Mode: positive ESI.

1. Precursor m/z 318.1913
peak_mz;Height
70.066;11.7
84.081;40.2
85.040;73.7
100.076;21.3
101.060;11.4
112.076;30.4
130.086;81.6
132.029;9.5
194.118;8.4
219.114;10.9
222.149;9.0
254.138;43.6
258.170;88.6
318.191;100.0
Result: A weak lead: CAR 8:1;O2, C15H27NO6, [M+H]+. A better scan would help confirm this. Observed at 2.3 min.
Peaks:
70.066 C4H8N+
84.081 C5H10N+
100.076 C5H10NO+
101.060 C5H9O2+
112.076 C6H10NO+
130.086 C6H12NO2+
132.029 C4H6NO4+
222.149 C13H20NO2+ loss of C2H8O4
254.138 C13H20NO4+ loss of C2H8O2
258.170 C13H24NO4+ loss of C2H4O2
318.191 precursor

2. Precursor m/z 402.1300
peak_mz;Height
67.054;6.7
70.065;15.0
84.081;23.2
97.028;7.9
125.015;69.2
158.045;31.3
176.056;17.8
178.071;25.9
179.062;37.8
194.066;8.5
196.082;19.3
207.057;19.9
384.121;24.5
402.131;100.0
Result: Formula candidates: C17H25NO8P+ (score 0.81, explains 94%). The first would be C17H24NO8P as [M+H]+. Under C17H25NO8P+: fragment formulas: 384.121 C17H23NO7P+, 178.071 C6H12NO5+, 176.056 C6H10NO5+, 158.045 C6H8NO4+, 97.028 C5H5O2+, 84.081 C5H10N+, 70.065 C4H8N+, 67.054 C5H7+. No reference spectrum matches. Observed at 2.3 min.

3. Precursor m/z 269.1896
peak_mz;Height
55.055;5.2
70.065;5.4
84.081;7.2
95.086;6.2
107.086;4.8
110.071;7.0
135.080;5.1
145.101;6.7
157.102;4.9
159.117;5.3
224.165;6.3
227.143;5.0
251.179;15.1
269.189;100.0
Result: Neutral losses: H2O to 251.179, C3H6 to 227.143. Low-mass fragments fit 159.117 C12H15+, 145.101 C11H13+, 107.086 C8H11+, 95.086 C7H11+, 55.055 C4H7+. No confident formula. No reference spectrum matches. Observed at 2.3 min.

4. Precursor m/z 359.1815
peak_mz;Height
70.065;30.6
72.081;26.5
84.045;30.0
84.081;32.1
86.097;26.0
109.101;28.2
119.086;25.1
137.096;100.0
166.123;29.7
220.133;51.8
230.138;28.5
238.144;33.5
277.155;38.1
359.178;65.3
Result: Neutral losses: C5H7NO3 to 230.138. Low-mass fragments fit 166.123 C10H16NO+, 137.096 C9H13O+, 119.086 C9H11+, 109.101 C8H13+, 86.097 C5H12N+, 84.081 C5H10N+, 84.045 C4H6NO+, 72.081 C4H10N+, 70.065 C4H8N+. Formula candidates: C16H27N2O7+ (score 0.41, explains 95%). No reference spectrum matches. Observed at 2.3 min.

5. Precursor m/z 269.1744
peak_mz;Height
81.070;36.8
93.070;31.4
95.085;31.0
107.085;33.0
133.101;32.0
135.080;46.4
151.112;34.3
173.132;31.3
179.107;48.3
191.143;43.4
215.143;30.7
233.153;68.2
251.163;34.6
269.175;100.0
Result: Neutral losses: H2O to 251.163, 2 H2O to 233.153, 3 H2O to 215.143. Low-mass fragments fit 151.112 C10H15O+, 135.080 C9H11O+, 133.101 C10H13+, 107.085 C8H11+, 95.085 C7H11+, 93.070 C7H9+, 81.070 C6H9+. No confident formula. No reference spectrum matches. Observed at 2.3 min.

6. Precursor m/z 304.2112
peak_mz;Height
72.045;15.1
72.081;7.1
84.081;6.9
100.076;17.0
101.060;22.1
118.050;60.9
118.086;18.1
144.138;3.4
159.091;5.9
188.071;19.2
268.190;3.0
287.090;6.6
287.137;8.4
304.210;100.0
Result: Tentative composition C15H30NO5+. Observed at 2.3 min.
Peaks:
72.045 C3H6NO+
72.081 C4H10N+
84.081 C5H10N+
100.076 C5H10NO+
101.060 C5H9O2+
118.050 C4H8NO3+
118.086 C5H12NO2+
144.138 C8H18NO+
268.190 C15H26NO3+ loss of 2 H2O
304.210 precursor

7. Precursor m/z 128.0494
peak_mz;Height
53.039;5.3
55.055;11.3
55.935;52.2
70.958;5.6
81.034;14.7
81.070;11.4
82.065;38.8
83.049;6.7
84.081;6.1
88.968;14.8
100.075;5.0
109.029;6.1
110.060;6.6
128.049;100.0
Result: The ion is C9H6N+. Another ion of the same compound would help confirm this. Observed at 2.3 min.

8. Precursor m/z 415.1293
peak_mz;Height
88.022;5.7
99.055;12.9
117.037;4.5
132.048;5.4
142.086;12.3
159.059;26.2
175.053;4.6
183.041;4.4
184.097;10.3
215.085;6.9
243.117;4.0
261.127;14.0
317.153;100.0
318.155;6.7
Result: [M+H]+ of C14H27N2O8PS, probably CCC(=O)SCCNC(=O)CCNC(=O)C(O)C(C)(C)COP(=O)(O)O. Observed at 2.3 min.
Peaks:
88.022 C3H6NS+
99.055 C4H7N2O+
117.037 C5H9OS+ from *CCSC(=O)CC
132.048 C5H10NOS+ from *NCCSC(=O)CC
142.086 C7H12NO2+
159.059 C6H11N2OS+
183.041 C5H12O5P+ from *C(O)C(C)(C)COP(=O)(O)O
184.097 C9H14NO3+
215.085 C9H15N2O2S+
243.117 C11H19N2O2S+
261.127 C11H21N2O3S+
317.153 C14H25N2O4S+ from *CC(C)(C)C(O)C(=O)NCCC(=O)NCCSC(=O)CC
Chance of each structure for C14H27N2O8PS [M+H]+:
CCC(=O)SCCNC(=O)CCNC(=O)C(O)C(C)(C)COP(=O)(O)O (75%)
not listed (25%)

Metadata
Source: Mus musculus
Mass spectrometer: Q Exactive
Preparation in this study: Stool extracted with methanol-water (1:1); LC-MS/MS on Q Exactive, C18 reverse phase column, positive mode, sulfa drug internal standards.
Run details: sleep: ad libitum; time: surgery; method: C18 reverse phase, positive mode, Q Exactive; strain: C57BL/6N; material: stool; extract: methanol-water (1:1); treatment: BBS (control); latitude and longitude as deposited: 42.06 N, 87.67 W
Dataset: ONR Primary - Stool
Keywords: sleep, GNPS, ONR, Stool, Metabolomics
MassIVE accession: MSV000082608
